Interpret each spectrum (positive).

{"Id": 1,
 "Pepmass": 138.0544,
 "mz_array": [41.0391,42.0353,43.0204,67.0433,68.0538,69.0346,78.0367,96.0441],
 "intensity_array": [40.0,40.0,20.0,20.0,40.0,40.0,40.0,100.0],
 "annotation": ["C3H5+ loss of C4H3NO2","","","","","C4H5O+ loss of C3H3NO","","C5H6NO+ loss of C2H2O"]}
-> Ion formula C7H8NO2+; adduct and structure open. This scan alone may not settle the call. Observed at 269 s.

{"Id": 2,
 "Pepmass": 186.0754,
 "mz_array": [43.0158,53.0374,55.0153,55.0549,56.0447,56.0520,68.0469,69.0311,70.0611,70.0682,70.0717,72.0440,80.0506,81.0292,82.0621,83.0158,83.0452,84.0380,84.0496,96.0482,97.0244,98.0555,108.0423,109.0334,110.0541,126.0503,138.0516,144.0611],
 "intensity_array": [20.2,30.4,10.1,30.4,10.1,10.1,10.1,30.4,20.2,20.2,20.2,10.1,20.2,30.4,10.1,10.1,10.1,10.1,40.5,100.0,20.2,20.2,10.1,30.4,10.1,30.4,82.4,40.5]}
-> Ion formula C8H12NO4+; adduct and structure open. Another ion of the same compound would help confirm this. Some main peaks are unassigned, so the spectrum may be mixed. Observed at 269 s.

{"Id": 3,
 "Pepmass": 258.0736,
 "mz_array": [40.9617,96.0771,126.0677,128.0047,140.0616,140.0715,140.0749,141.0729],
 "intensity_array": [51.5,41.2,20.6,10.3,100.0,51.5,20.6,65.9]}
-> Ion formula C9H17KNO5+; adduct and structure open. Another ion of the same compound would help confirm this. Some main peaks are unassigned, so the spectrum may be mixed. Observed at 269 s.

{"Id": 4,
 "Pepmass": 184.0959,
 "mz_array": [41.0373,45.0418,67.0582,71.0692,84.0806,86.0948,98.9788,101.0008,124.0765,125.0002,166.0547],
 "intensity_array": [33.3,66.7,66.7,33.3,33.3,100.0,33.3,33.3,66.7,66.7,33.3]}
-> Best ion formula, uncertain: C9H14NO3+. Another ion of the same compound would help confirm this. Some main peaks are unassigned, so the spectrum may be mixed. Observed at 270 s.

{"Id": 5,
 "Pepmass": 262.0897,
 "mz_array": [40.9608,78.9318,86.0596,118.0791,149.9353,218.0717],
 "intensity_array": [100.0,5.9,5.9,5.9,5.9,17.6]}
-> Best ion formula, uncertain: C9H13N5NaO3+. Another ion of the same compound would help confirm this. Some main peaks are unassigned, so the spectrum may be mixed. Observed at 270 s.

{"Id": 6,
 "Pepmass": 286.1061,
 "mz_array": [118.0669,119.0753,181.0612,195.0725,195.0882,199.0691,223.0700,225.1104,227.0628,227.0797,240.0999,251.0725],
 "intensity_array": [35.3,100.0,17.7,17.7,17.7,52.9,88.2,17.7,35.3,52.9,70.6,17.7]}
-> Best ion formula, uncertain: C16H16NO4+. This scan alone may not settle the call. Some main peaks are unassigned, so the spectrum may be mixed. Observed at 270 s.

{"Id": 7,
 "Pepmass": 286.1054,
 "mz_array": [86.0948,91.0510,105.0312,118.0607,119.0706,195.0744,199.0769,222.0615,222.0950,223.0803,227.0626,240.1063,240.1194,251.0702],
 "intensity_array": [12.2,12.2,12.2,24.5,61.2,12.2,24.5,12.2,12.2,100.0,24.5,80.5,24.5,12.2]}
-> Best ion formula, uncertain: C16H16NO4+. This scan alone may not settle the call. Some main peaks are unassigned, so the spectrum may be mixed. Observed at 270 s.

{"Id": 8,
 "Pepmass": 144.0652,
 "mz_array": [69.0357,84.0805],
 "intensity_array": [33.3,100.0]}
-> Ion formula C6H10NO3+; adduct and structure open. This scan alone may not settle the call. Observed at 271 s.

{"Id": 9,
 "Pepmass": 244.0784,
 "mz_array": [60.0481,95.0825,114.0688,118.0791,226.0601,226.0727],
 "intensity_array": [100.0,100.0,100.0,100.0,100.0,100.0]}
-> Ion formula C8H15NNaO6+; adduct and structure open. Another ion of the same compound would help confirm this. Some main peaks are unassigned, so the spectrum may be mixed. Observed at 271 s.

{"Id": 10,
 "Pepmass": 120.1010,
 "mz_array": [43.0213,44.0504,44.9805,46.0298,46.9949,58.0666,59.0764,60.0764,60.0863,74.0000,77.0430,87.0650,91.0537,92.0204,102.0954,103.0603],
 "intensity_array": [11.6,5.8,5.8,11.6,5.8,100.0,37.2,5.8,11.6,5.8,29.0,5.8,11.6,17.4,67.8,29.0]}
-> Ion formula C5H14NO2+; adduct and structure open. This scan alone may not settle the call. Some main peaks are unassigned, so the spectrum may be mixed. The spectrum may be mixed. Observed at 272 s.

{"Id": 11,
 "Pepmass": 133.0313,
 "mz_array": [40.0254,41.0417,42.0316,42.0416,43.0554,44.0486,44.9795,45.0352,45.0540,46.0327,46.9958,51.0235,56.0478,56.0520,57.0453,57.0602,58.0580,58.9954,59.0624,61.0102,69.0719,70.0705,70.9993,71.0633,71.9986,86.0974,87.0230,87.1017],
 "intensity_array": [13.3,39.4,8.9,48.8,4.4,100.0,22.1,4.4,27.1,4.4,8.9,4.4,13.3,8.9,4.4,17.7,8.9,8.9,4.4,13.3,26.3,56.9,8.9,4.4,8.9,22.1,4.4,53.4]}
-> Formula: undetermined. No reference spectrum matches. Observed at 272 s.

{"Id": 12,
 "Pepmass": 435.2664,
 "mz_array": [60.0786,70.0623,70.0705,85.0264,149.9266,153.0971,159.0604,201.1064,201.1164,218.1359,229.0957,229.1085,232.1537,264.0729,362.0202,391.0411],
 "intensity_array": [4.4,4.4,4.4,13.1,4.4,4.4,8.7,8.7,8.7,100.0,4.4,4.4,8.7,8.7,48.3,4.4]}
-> Ion formula C20H39N2O8+; adduct and structure open. This scan alone may not settle the call. Some main peaks are unassigned, so the spectrum may be mixed. Observed at 272 s.

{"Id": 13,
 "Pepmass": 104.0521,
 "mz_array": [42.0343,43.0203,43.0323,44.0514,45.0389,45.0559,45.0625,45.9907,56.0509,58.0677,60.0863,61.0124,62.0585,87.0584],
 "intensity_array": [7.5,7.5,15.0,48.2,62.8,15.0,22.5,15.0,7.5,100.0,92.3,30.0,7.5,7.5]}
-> Ion formula C4H10NS+; adduct and structure open. This scan alone may not settle the call. Some main peaks are unassigned, so the spectrum may be mixed. Observed at 272 s.

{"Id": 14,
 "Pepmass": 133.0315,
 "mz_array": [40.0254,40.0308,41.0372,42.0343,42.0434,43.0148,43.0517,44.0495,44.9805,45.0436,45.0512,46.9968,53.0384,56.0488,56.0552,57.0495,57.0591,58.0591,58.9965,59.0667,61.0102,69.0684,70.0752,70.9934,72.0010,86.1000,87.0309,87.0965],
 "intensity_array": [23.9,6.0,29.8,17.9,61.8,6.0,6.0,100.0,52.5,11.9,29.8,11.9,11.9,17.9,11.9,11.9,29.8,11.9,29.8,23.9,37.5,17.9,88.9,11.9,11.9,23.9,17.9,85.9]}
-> Ion formula C5H9O2S+; adduct and structure open. This scan alone may not settle the call. Some main peaks are unassigned, so the spectrum may be mixed. Observed at 272 s.

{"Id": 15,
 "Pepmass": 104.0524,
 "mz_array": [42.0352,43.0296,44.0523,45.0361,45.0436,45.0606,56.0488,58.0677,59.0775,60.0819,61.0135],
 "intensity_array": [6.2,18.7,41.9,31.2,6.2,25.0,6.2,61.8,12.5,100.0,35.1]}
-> Best ion formula, uncertain: C4H10NS+. The call may need more than this one scan. Some main peaks are unassigned, so the spectrum may be mixed. Observed at 273 s.

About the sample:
Organism or sample type: Homo sapiens
MS platform: ABI Sciex 6600 TripleTOF
Material: Cultured cells
Genotype: circLARP2 knockout
Strain: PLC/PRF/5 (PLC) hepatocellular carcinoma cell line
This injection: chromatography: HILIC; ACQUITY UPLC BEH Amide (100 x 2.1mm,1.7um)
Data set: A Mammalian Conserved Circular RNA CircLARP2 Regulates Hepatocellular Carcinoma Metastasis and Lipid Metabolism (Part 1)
